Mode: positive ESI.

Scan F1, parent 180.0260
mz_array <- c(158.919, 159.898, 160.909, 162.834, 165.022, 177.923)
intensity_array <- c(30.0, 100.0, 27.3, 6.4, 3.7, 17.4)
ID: Likely inorganic or metal-containing ion. Retention 1129 s.

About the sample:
Sample origin: Fungi
Instrument: amaZon X
Preparation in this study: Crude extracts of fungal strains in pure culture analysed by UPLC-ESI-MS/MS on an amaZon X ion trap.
Sample: setting: root endosphere isolate; method: UPLC-ESI-MS/MS, amaZon X; material: crude extract of pure fungal culture
Data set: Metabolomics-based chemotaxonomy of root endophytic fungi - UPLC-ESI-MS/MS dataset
